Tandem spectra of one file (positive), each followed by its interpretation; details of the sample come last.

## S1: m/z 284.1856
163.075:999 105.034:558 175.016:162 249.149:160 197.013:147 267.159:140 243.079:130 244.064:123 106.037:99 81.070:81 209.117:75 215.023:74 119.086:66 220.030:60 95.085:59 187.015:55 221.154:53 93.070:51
C15H26NO4+; most likely C15H22O4 as [M+NH4]+. No structure assigned. Some main peaks are unassigned, so the spectrum may be mixed. tR 7.4 min.

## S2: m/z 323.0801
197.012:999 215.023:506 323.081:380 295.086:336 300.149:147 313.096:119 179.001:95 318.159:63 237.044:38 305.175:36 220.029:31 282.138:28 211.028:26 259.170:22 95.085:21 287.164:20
Likely metal adduct ion. Confidence 0.71. tR 7.4 min.

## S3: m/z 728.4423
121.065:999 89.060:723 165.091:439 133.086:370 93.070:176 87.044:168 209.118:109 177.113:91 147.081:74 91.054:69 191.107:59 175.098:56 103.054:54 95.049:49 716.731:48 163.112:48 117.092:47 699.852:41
[M+NH4]+ of C34H62O15; best candidate, uncertain: OCCOCCOCCOCCOCCOCCOCCOCCOCCOCCOCCOCCOCCOCCOc1ccccc1. Confidence 0.64. tR 7.5 min.
Candidates for C34H62O15 [M+NH4]+, with the chance of each: OCCOCCOCCOCCOCCOCCOCCOCCOCCOCCOCCOCCOCCOCCOc1ccccc1 (0.64); none of these (0.36)
Peak assignments: 209.118 C12H17O3+; 191.107 C12H15O2+; 177.113 C8H17O4+; 175.098 C8H15O4+; 165.091 C10H13O2+; 163.112 C11H15O+; 147.081 C10H11O+; 133.086 C6H13O3+; 121.065 C8H9O+; 117.092 C6H13O2+; 103.054 C8H7+; 95.049 C6H7O+; 93.070 C7H9+; 91.054 C7H7+; 89.060 C4H9O2+; 87.044 C4H7O2+

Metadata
Source given for the study: environmental samples
MS platform: Q Exactive
Material: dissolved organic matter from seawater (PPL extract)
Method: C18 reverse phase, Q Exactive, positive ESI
Extract: solid phase extraction (PPL), methanol
Project: Lab ETNP 2017 and 2018
Repository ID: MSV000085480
